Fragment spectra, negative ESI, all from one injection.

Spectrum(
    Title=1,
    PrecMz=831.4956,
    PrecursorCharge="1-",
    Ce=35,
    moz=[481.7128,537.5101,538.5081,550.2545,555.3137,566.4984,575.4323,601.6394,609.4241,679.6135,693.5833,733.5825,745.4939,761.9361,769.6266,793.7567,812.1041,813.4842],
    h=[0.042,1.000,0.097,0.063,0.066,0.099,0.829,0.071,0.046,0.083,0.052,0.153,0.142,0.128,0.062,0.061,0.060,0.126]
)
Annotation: Precursor loses H2O to 813.4842, C3H2O3 to 745.4939. Formula: undetermined. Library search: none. Observed at 5786 s.

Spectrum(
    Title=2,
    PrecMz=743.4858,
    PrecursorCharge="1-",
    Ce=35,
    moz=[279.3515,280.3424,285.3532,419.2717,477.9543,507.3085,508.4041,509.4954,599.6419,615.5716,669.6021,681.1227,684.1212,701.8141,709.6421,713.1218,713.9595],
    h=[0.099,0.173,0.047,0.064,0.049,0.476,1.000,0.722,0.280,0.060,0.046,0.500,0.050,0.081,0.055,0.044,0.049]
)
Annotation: Best ion formula, uncertain: C40H72O10P-. Observed at 5850 s.
Fragment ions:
- m/z 509.4954 C33H65O3-
- m/z 508.4041 C31H57O3P-•
- m/z 507.3085 C25H48O8P-
- m/z 419.2717 C25H40O3P-

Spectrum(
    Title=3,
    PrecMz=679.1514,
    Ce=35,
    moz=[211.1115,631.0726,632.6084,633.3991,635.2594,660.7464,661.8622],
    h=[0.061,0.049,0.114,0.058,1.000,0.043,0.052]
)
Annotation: Best ion formula, uncertain: C30H31O18-. Much of the strong signal is not assigned to this ion. Observed at 5889 s.

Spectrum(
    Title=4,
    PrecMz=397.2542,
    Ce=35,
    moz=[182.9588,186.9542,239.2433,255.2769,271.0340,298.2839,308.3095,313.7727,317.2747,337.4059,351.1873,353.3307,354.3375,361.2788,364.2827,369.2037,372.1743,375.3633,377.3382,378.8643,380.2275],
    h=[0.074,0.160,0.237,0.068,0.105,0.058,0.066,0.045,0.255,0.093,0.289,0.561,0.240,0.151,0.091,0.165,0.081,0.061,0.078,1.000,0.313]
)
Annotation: Precursor loses NH3 to 380.2275, HCl to 361.2788. Formula: undetermined. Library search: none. Observed at 5908 s.

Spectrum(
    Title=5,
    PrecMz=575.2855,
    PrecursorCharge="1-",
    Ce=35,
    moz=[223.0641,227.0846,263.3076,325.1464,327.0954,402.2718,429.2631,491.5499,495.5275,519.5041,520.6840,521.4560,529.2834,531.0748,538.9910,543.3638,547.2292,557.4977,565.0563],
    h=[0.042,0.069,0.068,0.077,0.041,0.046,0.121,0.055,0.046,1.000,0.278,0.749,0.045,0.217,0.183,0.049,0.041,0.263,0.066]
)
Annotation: Best ion formula, uncertain: C31H43O10-. Much of the strong signal is not assigned to this ion. Observed at 5908 s.

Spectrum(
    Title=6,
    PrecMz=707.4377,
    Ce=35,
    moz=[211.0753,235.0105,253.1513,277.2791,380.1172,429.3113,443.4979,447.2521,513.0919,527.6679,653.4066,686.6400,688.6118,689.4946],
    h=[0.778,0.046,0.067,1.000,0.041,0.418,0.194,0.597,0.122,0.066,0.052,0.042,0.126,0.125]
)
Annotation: Best ion formula, uncertain: C39H63O11-. Another ion of the same compound would help confirm this. Much of the strong signal is not assigned to this ion. Observed at 6016 s.

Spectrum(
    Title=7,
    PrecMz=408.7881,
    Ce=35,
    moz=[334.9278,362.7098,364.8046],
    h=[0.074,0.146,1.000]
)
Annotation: Likely inorganic or metal-containing ion. Observed at 6327 s.

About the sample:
Listed for the study as a whole: Petroselinum crispum, blank sample
Instrument: LTQ-FT (Thermo Fisher Scientific)
Sample: organism: Petroselinum crispum; treatment: cultivation shelf grown; tissue: shoot; cultivar: Paramount
Data set: LC-MS analysis of parsley
